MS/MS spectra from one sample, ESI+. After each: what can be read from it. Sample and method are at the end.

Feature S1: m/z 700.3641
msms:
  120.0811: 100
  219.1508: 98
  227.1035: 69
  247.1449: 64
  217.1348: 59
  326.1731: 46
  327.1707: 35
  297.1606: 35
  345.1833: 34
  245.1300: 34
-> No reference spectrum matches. Formula: undetermined. tR 241 s.

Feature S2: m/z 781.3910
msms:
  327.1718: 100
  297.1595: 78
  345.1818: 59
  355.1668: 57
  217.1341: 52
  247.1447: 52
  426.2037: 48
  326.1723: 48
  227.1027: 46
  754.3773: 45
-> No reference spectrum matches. Formula: undetermined. Precursor loses HCN to 754.3773. tR 236 s.

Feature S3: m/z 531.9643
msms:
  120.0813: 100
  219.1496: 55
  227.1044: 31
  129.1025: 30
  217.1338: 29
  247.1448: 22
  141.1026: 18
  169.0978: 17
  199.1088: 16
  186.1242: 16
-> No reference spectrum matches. Formula: undetermined. tR 232 s.

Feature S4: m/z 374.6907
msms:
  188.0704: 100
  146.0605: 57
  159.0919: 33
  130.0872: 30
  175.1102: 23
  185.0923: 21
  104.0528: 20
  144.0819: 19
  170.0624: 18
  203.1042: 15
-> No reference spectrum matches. Formula: undetermined. By mass alone: 144.0819 C10H10N+. tR 234 s.

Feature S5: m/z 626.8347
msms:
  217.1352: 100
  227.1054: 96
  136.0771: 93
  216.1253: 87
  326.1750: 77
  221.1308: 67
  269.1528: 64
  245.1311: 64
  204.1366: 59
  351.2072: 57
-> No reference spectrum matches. Formula: undetermined. tR 217 s.

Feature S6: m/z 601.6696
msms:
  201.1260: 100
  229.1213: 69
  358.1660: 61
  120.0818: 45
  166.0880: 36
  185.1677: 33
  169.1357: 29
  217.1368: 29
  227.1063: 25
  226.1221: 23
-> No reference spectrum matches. Formula: undetermined. tR 225 s.

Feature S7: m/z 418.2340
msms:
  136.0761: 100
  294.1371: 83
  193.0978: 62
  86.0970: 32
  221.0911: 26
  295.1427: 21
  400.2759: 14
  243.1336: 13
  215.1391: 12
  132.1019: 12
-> Tentative composition C22H32N3O5+. This spectrum alone may not be enough to confirm it. tR 239 s.
Peaks: m/z 86.0970 C5H12N+ | m/z 132.1019 C6H14NO2+ | m/z 136.0761 C8H10NO+ | m/z 193.0978 C10H13N2O2+ | m/z 215.1391 C10H19N2O3+ | m/z 221.0911 C11H13N2O3+ loss of C11H19NO2 | m/z 243.1336 C11H19N2O4+ loss of C11H13NO

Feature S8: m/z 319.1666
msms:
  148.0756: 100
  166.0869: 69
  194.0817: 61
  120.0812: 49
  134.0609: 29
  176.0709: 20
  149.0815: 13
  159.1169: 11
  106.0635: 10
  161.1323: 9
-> Ion C17H23N2O4+, likely [M+H]+ of C17H22N2O4; structure open. tR 229 s.
Peaks: m/z 134.0609 C8H8NO+ loss of C9H15NO3 | m/z 148.0756 C9H10NO+ loss of C8H13NO3 | m/z 159.1169 C12H15+ loss of C5H8N2O4 | m/z 161.1323 C12H17+ loss of C5H6N2O4 | m/z 166.0869 C9H12NO2+ loss of C8H11NO2 | m/z 176.0709 C10H10NO2+ loss of C7H13NO2 | m/z 194.0817 C10H12NO3+ loss of C7H11NO

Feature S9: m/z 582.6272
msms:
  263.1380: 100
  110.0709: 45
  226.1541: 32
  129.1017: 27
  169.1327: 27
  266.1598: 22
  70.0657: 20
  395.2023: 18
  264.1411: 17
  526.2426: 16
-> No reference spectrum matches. Formula: undetermined. By mass alone: 70.0657 C4H8N+. Often a marker: 70.0657 (proline immonium); isomers are possible. tR 211 s.

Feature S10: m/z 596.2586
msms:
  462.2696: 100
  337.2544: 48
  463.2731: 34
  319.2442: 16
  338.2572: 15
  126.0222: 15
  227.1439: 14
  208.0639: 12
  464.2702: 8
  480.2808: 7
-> [M+H]+ of C26H45NO10S2; a weak lead is 3-Sulfocholyltaurine, CC(CCC(=O)NCCS(=O)(=O)O)C1CCC2C3C(O)CC4CC(OS(=O)(=O)O)CCC4(C)C3CC(O)C12C or something close to it. tR 239 s.
Peaks: m/z 126.0222 C2H8NO3S+ | m/z 208.0639 C7H14NO4S+ | m/z 227.1439 C16H19O+ | m/z 464.2702 C22H42NO7S+ loss of C4H4O3S
Structure candidates for C26H45NO10S2 [M+H]+, most likely first: 3-Sulfocholyltaurine, CC(CCC(=O)NCCS(=O)(=O)O)C1CCC2C3C(O)CC4CC(OS(=O)(=O)O)CCC4(C)C3CC(O)C12C: 0.40 | CC(CCC(=O)NCCS(=O)(=O)O)C1CCC2C3C(OS(=O)(=O)O)CC4CC(O)CCC4(C)C3CC(O)C12C: 0.13 | CC(CCC(=O)NCCS(=O)(=O)O)C1CCC2C3C(OS(=O)(=O)O)C(O)C4CC(O)CCC4(C)C3CCC12C: 0.06 | other: 0.41

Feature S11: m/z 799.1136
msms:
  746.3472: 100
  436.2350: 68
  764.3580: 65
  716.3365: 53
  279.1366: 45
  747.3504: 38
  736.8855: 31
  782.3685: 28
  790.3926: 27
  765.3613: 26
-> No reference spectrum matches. Formula: undetermined. tR 226 s.

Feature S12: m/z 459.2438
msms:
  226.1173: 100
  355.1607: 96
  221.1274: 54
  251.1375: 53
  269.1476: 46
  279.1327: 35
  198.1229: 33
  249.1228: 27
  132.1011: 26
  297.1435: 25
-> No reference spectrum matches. Formula: undetermined. tR 208 s.

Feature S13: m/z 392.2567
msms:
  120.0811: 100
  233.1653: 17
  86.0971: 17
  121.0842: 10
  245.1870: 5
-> [M+H]+ of C21H33N3O4; a weak lead is Phe-Ile-Leu, CCC(C)C(NC(=O)C(N)Cc1ccccc1)C(=O)NC(CC(C)C)C(=O)O or something close to it. tR 227 s.
Peaks: m/z 86.0971 C5H12N+ | m/z 233.1653 C14H21N2O+ loss of C7H13NO3 | m/z 245.1870 C12H25N2O3+ loss of C9H9NO

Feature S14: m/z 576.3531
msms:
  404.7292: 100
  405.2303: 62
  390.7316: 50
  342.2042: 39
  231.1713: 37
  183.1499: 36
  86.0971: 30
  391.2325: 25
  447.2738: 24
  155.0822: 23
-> Tentative composition C28H46N7O6+. This spectrum alone may not be enough to confirm it. tR 243 s.
Peaks: m/z 86.0971 C5H12N+ | m/z 155.0822 C7H11N2O2+ | m/z 183.1499 C10H19N2O+ | m/z 231.1713 C11H23N2O3+

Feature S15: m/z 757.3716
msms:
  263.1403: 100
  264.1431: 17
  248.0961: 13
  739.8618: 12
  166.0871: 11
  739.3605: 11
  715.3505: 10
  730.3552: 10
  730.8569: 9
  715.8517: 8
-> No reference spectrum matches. Tentative formulas, best first: C44H57N2O5S2+ (82% of fragment height). Precursor loses H2O to 739.3605. tR 234 s.

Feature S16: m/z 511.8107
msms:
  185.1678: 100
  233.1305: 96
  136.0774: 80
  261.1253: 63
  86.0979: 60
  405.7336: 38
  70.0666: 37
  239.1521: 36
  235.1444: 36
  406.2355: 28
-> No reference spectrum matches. Formula: undetermined. By mass alone: 86.0979 C5H12N+, 70.0666 C4H8N+. Often a marker: 86.0979 (leucine or isoleucine immonium), 70.0666 (proline immonium); isomers are possible. tR 226 s.

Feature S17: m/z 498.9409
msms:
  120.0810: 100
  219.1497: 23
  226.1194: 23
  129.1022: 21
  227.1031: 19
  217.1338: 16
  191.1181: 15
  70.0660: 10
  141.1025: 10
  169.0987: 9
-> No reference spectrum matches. Formula: undetermined. By mass alone: 70.0660 C4H8N+. tR 228 s.

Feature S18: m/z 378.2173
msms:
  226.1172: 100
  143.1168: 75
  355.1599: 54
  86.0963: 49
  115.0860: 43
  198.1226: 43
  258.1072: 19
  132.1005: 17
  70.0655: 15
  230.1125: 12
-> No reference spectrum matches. Formula: undetermined. By mass alone: 115.0860 C5H11N2O+, 86.0963 C5H12N+, 70.0655 C4H8N+. Often a marker: 86.0963 (leucine or isoleucine immonium); isomers are possible. tR 210 s.

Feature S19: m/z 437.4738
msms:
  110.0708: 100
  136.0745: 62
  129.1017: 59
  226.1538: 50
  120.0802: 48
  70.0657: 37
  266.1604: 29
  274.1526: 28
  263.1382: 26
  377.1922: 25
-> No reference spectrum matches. Formula: undetermined. By mass alone: 70.0657 C4H8N+. Often a marker: 70.0657 (proline immonium); isomers are possible. tR 211 s.

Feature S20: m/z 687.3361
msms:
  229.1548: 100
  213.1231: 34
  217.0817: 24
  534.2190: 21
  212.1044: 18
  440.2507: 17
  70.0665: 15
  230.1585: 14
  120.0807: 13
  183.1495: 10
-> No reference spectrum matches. Formula: undetermined. By mass alone: 70.0665 C4H8N+. tR 231 s.

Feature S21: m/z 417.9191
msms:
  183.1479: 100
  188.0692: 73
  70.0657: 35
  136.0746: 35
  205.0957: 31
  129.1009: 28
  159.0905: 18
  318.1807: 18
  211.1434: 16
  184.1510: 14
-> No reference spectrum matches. Formula: undetermined. By mass alone: 70.0657 C4H8N+. Often a marker: 70.0657 (proline immonium); isomers are possible. tR 210 s.

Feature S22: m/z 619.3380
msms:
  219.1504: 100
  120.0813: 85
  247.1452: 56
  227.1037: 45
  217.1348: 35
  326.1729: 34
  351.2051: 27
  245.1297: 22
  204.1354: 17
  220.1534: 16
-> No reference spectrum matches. Formula: undetermined. tR 242 s.

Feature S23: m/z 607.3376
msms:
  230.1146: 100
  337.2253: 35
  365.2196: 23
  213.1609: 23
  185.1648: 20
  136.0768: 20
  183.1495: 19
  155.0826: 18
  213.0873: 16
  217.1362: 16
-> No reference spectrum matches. Formula: undetermined. tR 242 s.

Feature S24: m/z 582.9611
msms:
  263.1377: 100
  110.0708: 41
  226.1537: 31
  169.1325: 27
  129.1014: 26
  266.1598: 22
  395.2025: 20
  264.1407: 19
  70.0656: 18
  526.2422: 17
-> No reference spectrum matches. Formula: undetermined. By mass alone: 70.0656 C4H8N+. Often a marker: 70.0656 (proline immonium); isomers are possible. tR 210 s.

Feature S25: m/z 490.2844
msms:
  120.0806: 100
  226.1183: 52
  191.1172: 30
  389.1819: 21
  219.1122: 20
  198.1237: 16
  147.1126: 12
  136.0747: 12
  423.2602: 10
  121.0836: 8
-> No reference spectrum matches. Formula: undetermined. tR 216 s.

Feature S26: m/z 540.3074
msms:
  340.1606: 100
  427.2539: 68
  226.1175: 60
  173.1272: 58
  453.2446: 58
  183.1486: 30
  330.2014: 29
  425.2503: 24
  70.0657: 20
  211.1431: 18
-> Tentative composition C25H42N5O8+. This ion alone may not settle the call. tR 214 s.
Peaks: m/z 70.0657 C4H8N+ | m/z 183.1486 C10H19N2O+ | m/z 226.1175 C10H16N3O3+ | m/z 340.1606 C14H22N5O5+ | m/z 427.2539 C20H35N4O6+ loss of C5H7NO2

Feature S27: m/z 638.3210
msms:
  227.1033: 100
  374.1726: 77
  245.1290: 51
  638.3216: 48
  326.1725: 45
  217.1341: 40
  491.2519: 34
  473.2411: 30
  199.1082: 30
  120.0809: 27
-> Ion C33H44N5O8+, likely [M+H]+ of C33H43N5O8; structure open. A better scan would help confirm this. tR 229 s.
Peaks: m/z 199.1082 C9H15N2O3+ | m/z 217.1341 C13H17N2O+ | m/z 227.1033 C10H15N2O4+ | m/z 245.1290 C14H17N2O2+ | m/z 326.1725 C15H24N3O5+ | m/z 638.3216 C33H44N5O8+ precursor
Structure candidates for C33H43N5O8 [M+H]+, most likely first: CC(C)C(NC(=O)C(CCC(=O)O)NC(=O)C1CCCN1C(=O)C(N)Cc1ccccc1)C(=O)NC(Cc1ccccc1)C(=O)O (in silico): 0.18 | other: 0.82

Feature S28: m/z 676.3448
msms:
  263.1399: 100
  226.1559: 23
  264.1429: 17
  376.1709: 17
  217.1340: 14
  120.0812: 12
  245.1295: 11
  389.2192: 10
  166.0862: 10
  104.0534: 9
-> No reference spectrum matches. Formula: undetermined. tR 235 s.

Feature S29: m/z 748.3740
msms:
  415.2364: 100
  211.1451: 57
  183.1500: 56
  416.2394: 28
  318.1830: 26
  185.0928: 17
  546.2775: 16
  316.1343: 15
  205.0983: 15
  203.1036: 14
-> [M+H]+ of C35H53N7O9S; a weak lead is CSCCC(NC(=O)C(NC(=O)C(N)C(C)O)C(C)O)C(=O)N1CCCC1C(=O)NC(CC(C)C)C(=O)NC(Cc1c[nH]c2ccccc12)C(=O)O or something close to it. tR 233 s.
Peaks: m/z 183.1500 C10H19N2O+ | m/z 185.0928 C8H13N2O3+ | m/z 205.0983 C11H13N2O2+ | m/z 211.1451 C11H19N2O2+
Structure candidates for C35H53N7O9S [M+H]+, most likely first: CSCCC(NC(=O)C(NC(=O)C(N)C(C)O)C(C)O)C(=O)N1CCCC1C(=O)NC(CC(C)C)C(=O)NC(Cc1c[nH]c2ccccc12)C(=O)O: 0.56 | CCC(C)C(NC(=O)C1CCCN1C(=O)C(CCSC)NC(=O)C(NC(=O)C(N)C(C)O)C(C)O)C(=O)NC(Cc1c[nH]c2ccccc12)C(=O)O (in silico): 0.05 | other: 0.39

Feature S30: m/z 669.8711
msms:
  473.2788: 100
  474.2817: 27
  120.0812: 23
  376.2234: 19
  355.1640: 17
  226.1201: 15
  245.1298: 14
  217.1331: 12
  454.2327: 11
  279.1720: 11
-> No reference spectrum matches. Formula: undetermined. tR 243 s.

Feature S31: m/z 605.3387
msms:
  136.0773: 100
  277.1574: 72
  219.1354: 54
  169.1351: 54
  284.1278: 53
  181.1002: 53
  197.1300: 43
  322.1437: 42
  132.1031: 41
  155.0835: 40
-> Tentative composition C27H49N4O11+. This spectrum alone may not be enough to confirm it. tR 218 s.
Peaks: m/z 132.1031 C6H14NO2+ | m/z 136.0773 C8H10NO+ | m/z 169.1351 C9H17N2O+ | m/z 181.1002 C14H13+ | m/z 197.1300 C10H17N2O2+ | m/z 219.1354 C9H19N2O4+ | m/z 284.1278 C17H18NO3+ | m/z 322.1437 C20H20NO3+

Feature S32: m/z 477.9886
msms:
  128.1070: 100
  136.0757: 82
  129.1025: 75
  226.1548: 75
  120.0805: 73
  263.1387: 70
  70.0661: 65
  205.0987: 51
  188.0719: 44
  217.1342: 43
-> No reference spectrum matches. Formula: undetermined. By mass alone: 70.0661 C4H8N+. Often a marker: 70.0661 (proline immonium); isomers are possible. tR 216 s.

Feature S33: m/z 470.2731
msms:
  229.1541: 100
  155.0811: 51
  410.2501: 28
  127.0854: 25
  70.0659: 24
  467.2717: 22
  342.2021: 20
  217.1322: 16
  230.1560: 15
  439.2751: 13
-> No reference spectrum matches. Formula: undetermined. Precursor loses C2H4O2 to 410.2501. By mass alone: 70.0659 C4H8N+. Often a marker: 70.0659 (proline immonium); isomers are possible. tR 214 s.

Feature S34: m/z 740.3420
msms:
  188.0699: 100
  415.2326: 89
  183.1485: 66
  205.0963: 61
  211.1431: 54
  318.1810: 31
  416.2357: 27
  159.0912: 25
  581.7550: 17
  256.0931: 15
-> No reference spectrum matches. Formula: undetermined. tR 213 s.

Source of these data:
Source: Mus musculus
Acquired on: impact
Preparation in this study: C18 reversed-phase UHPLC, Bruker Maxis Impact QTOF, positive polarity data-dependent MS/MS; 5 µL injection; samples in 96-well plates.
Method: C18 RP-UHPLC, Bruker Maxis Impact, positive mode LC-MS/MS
Tags: GNPS, Metabolomics, mus musculus
Repository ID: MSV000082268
